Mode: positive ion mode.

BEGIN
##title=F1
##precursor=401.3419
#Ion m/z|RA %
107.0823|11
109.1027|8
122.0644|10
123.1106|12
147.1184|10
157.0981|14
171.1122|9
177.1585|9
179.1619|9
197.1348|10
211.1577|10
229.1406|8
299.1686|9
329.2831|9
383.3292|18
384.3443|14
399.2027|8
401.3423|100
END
Ion formula C27H45O2+; adduct and structure open. Elutes at 503 s.

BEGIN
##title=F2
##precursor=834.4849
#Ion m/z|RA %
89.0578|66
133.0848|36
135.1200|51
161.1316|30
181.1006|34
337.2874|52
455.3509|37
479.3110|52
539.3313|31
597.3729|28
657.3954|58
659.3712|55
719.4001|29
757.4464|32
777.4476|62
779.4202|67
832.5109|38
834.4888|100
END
Best ion formula, uncertain: C41H72NO16+. This ion alone may not settle the call. (p = 0.73). Elutes at 408 s.
Annotated peaks: 133.0848 C6H13O3+; 161.1316 C12H17+; 181.1006 C14H13+; 337.2874 C25H37+; 455.3509 C30H47O3+; 657.3954 C38H57O9+ (C3H15NO7 lost); 719.4001 C39H59O12+ (C2H13NO4 lost); 777.4476 C38H67NO15+•; 834.4888 C41H72NO16+ (precursor)

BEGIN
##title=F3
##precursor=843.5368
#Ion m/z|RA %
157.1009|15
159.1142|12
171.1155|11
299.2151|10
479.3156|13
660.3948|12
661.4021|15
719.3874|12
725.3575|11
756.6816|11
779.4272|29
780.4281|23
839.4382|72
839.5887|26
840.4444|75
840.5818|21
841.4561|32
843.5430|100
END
Small ions: 157.1009 C12H13+. No formula scored well. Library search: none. Elutes at 404 s.

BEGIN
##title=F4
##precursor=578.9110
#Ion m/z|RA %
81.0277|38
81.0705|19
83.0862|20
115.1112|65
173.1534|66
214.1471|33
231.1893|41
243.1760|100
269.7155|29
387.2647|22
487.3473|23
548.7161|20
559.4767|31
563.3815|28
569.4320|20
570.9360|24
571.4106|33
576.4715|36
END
Small ions: 83.0862 C6H11+, 81.0705 C6H9+. No formula scored well. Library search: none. Elutes at 514 s.

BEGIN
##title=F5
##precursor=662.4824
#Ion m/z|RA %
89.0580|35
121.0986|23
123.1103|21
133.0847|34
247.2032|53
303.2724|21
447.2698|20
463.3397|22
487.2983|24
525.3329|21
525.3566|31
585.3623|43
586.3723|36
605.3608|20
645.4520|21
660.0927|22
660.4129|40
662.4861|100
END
Mass differences fit NH3 to 645.4520. No formula scored well. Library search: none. Elutes at 412 s.

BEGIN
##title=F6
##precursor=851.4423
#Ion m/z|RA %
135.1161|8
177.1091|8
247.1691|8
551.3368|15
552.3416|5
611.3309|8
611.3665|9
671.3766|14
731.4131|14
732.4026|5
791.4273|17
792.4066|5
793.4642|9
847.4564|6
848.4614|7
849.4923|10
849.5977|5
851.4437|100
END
Best ion formula, uncertain: C42H68NaO16+. This scan alone may not settle the call. Elutes at 412 s.

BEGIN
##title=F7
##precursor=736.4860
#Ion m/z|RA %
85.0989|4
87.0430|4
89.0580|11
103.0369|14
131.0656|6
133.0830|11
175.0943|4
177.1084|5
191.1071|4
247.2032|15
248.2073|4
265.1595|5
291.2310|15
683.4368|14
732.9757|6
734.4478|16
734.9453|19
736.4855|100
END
Best ion formula, uncertain: C37H70NO13+. This scan alone may not settle the call. Elutes at 384 s.

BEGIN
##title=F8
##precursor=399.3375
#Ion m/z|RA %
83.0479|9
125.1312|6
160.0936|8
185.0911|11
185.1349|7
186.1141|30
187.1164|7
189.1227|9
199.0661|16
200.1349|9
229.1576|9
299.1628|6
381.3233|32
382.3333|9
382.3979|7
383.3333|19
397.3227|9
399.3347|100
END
Best ion formula, uncertain: C26H43N2O+. This scan alone may not settle the call. Elutes at 469 s.

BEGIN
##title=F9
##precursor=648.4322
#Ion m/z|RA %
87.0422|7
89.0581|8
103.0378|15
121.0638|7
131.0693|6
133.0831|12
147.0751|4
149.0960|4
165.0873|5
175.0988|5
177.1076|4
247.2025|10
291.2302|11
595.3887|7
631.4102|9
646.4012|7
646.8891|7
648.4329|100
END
Ion formula C33H62NO11+; adduct and structure open. This scan alone may not settle the call. Elutes at 385 s.

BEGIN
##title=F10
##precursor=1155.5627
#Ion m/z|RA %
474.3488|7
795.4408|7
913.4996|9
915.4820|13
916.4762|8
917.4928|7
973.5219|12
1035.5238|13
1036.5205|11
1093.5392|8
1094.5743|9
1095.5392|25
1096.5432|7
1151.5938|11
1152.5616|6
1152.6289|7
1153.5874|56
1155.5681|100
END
Mass differences fit C2H4O2 to 1095.5392. No formula scored well. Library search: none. Elutes at 406 s.

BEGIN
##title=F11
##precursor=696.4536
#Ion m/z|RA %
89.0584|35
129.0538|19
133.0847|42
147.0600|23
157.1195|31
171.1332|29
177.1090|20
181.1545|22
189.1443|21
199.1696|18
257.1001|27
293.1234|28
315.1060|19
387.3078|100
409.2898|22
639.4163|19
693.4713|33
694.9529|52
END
Ion formula C34H66NO13+; adduct and structure open. This scan alone may not settle the call. Elutes at 392 s.

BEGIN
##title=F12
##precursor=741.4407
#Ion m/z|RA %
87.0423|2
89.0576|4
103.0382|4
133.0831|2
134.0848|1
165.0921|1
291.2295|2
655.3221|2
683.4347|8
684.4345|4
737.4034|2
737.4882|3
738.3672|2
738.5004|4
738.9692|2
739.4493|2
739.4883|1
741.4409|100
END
Small ions: 103.0382 C4H7O3+. No formula scored well. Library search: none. Elutes at 383 s.

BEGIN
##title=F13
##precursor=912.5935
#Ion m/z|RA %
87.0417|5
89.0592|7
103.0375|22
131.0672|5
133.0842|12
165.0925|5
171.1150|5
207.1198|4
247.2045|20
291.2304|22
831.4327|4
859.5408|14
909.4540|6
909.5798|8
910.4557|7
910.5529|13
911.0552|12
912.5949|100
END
Small ions: 89.0592 C4H9O2+. No formula scored well. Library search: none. Elutes at 382 s.

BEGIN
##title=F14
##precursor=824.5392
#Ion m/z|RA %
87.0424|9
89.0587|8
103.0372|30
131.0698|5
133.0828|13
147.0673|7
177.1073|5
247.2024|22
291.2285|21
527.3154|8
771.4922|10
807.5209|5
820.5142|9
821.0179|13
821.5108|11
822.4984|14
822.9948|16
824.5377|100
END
Small ions: 89.0587 C4H9O2+. No formula scored well. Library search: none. Elutes at 383 s.

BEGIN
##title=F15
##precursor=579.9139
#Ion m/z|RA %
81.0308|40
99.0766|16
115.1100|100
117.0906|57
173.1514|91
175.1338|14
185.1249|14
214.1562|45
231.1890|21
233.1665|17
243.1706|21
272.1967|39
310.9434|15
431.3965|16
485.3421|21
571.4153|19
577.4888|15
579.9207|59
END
No formula scored well. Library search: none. Elutes at 512 s.

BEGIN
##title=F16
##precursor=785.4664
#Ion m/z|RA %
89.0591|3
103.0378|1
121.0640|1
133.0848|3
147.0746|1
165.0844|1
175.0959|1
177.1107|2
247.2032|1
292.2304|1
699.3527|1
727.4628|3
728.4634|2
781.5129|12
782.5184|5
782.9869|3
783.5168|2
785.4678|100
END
Small ions: 103.0378 C4H7O3+, 89.0591 C4H9O2+. No formula scored well. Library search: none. Elutes at 383 s.

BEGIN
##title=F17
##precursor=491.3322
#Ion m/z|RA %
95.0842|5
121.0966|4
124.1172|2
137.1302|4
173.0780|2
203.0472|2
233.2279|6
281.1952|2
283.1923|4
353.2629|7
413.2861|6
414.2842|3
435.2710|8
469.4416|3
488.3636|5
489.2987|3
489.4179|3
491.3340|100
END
Mass differences fit C4H8 to 435.2710, C6H6 to 413.2861. Small ions: 121.0966 C4H13N2O2+. No formula scored well. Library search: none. Elutes at 418 s.

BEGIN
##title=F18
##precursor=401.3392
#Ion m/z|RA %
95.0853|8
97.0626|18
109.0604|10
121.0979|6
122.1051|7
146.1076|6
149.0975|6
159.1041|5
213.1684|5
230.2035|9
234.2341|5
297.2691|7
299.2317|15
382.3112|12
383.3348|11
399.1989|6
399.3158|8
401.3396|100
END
Best ion formula, uncertain: C27H45O2+. This scan alone may not settle the call. Elutes at 442 s.

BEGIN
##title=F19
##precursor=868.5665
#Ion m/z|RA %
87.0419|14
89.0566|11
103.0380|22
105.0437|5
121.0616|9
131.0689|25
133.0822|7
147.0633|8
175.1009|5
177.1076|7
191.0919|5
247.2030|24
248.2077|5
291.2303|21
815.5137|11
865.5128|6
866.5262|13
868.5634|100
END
Small ions: 103.0380 C4H7O3+. No formula scored well. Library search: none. Elutes at 382 s.

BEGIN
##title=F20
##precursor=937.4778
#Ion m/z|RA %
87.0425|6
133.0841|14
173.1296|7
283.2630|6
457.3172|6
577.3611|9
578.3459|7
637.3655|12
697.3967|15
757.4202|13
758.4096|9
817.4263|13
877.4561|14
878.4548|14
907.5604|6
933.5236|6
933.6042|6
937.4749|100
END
Best ion formula, uncertain: C46H74NaO18+. (p = 0.58). Elutes at 409 s.
Annotated peaks: 283.2630 C18H35O2+; 457.3172 C25H45O7+; 578.3459 C32H50O9+•; 637.3655 C27H57O16+; 758.4096 C38H62O15+•; 937.4749 C46H74NaO18+ (precursor)

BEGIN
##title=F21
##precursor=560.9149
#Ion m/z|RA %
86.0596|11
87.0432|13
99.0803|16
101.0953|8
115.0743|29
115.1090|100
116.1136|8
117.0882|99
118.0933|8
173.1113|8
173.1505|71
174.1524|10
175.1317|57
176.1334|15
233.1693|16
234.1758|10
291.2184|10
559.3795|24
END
Small ions: 87.0432 C4H7O2+, 86.0596 C4H8NO+. No formula scored well. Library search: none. Elutes at 514 s.

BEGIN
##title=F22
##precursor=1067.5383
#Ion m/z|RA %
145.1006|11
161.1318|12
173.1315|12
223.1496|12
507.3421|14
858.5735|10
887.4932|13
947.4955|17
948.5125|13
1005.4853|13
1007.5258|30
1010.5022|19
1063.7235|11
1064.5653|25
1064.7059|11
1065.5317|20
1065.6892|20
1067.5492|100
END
Best ion formula, uncertain: C52H84NaO21+. (p = 0.58). Elutes at 399 s.
Annotated peaks: 145.1006 C11H13+; 161.1318 C12H17+; 173.1315 C13H17+; 507.3421 C31H48NaO4+; 858.5735 C46H82O14+•; 1067.5492 C52H84NaO21+ (precursor)

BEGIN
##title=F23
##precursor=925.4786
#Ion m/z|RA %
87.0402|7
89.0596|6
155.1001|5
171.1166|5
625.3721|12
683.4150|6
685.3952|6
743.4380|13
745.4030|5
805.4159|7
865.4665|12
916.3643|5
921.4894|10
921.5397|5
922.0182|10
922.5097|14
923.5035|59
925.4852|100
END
Small ions: 171.1166 C13H15+, 89.0596 C4H9O2+. No formula scored well. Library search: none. Elutes at 407 s.

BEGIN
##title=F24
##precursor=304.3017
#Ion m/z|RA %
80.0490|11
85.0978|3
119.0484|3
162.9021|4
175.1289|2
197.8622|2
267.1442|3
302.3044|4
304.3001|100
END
Ion formula C21H38N+; adduct and structure open. This scan alone may not settle the call. Elutes at 471 s.

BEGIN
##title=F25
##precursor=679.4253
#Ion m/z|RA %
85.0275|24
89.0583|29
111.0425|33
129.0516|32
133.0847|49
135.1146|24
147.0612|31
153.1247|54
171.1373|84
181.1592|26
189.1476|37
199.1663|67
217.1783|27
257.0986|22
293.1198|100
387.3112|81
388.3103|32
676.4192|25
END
Best ion formula, uncertain: C34H63O13+. This scan alone may not settle the call. Elutes at 392 s.

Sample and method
Species: Homo sapiens
Acquired on: maXis
Study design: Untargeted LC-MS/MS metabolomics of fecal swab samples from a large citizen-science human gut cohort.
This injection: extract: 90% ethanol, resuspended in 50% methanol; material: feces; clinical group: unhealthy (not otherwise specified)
Dataset: AmericanGut3K dataset
